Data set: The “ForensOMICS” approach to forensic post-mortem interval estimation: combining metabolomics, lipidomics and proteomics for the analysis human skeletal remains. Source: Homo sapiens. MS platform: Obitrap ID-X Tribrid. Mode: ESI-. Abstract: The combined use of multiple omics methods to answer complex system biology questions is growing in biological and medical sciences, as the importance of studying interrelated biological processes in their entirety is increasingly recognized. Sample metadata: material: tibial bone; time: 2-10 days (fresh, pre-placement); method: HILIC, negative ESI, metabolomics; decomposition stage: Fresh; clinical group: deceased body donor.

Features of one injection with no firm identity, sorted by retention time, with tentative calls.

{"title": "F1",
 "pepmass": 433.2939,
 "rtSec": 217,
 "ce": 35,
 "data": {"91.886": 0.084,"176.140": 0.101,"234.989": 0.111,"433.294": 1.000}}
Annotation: Ion formula C26H41O5-; adduct and structure open. A better scan would help confirm this.

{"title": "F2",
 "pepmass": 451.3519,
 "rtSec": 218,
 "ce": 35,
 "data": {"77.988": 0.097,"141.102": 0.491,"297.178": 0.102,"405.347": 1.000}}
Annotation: Ion formula probably C26H47N2O4-. (p = 0.52) The spectrum may be mixed.
Fragment ions: m/z 405.347 C25H45N2O2- loss of CH2O2; m/z 297.178 C15H25N2O4-; m/z 141.102 C7H13N2O-

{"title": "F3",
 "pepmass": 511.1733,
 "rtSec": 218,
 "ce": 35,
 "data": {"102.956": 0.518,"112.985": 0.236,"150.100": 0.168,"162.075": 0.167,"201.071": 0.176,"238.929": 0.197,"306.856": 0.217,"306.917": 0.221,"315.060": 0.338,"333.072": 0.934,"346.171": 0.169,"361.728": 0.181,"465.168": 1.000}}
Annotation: Mass differences fit CH2O2 to 465.168. Candidate ion formulas, none certain: C27H31N2O4S2- (75% of fragment height). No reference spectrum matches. The spectrum may be mixed.

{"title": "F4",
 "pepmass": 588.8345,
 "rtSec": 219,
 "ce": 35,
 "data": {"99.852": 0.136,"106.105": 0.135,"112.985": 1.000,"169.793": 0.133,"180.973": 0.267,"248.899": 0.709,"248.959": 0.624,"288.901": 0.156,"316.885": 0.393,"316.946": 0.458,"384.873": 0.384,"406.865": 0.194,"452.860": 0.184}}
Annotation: Likely inorganic or metal-containing ion. (p = 0.80) The spectrum may be mixed.

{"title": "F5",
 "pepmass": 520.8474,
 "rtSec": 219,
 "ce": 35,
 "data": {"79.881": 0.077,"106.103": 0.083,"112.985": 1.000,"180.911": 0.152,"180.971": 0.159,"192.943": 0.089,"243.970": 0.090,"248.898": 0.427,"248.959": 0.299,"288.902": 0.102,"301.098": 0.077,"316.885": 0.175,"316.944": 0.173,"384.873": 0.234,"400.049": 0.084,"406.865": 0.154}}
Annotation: Likely inorganic or metal-containing ion. (p = 0.80) The spectrum may be mixed.

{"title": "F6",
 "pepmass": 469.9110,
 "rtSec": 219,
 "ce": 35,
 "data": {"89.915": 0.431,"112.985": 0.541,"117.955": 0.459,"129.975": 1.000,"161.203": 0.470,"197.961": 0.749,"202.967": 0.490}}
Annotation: Likely inorganic or metal-containing ion. (p = 0.65)

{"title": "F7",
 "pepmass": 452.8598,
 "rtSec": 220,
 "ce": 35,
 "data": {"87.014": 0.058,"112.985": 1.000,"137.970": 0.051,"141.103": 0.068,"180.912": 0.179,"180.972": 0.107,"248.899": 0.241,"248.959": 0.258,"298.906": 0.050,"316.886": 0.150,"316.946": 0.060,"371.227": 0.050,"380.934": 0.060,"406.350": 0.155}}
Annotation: Likely inorganic or metal-containing ion. (p = 0.80) The spectrum may be mixed.

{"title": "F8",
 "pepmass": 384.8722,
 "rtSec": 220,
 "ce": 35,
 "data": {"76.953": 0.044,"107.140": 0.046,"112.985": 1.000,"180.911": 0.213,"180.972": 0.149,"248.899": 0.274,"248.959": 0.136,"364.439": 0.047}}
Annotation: Likely inorganic or metal-containing ion. (p = 0.80) The spectrum may be mixed.

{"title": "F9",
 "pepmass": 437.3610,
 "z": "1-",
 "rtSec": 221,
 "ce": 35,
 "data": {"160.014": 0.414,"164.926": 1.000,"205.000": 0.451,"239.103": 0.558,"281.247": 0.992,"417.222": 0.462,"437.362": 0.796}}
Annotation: Ion formula probably C27H49O4-. A better scan would help confirm this. Much of the strong signal is not assigned to this ion.

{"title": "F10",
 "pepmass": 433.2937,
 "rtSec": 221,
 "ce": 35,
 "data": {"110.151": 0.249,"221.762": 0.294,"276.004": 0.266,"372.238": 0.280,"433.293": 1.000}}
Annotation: Ion formula C26H41O5-; adduct and structure open. A better scan would help confirm this. Much of the strong signal is not assigned to this ion.

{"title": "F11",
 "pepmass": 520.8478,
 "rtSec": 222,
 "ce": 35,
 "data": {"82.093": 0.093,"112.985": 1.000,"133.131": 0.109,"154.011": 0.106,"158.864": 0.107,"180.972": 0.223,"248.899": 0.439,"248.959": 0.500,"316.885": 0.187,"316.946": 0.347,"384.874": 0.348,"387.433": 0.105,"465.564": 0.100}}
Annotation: Likely inorganic or metal-containing ion. (p = 0.80) The spectrum may be mixed.

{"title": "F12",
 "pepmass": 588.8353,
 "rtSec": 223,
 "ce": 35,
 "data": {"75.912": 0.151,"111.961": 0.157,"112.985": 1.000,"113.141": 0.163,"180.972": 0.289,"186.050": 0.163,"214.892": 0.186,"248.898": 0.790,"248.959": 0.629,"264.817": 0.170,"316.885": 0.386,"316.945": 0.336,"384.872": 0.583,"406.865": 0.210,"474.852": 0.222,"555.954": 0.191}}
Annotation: Likely inorganic or metal-containing ion. (p = 0.80) The spectrum may be mixed.

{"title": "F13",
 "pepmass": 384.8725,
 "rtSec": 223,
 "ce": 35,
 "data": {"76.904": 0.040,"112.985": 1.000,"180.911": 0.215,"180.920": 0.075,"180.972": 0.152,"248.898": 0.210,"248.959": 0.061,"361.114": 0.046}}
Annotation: Likely inorganic or metal-containing ion. (p = 0.80) The spectrum may be mixed.

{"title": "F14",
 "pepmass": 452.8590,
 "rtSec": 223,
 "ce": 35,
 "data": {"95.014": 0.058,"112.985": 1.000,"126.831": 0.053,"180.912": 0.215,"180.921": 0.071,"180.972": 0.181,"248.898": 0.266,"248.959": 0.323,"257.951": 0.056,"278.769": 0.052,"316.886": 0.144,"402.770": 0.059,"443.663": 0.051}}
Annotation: Likely inorganic or metal-containing ion. (p = 0.80) The spectrum may be mixed.

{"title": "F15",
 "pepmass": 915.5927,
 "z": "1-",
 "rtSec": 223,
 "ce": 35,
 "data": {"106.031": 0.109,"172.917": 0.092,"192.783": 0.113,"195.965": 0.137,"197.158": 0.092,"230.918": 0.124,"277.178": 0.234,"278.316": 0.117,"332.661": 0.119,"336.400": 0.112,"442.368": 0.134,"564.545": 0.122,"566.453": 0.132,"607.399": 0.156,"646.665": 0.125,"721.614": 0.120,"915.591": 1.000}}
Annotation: Ion formula probably C56H83O10-. Another ion of the same compound would help confirm this.
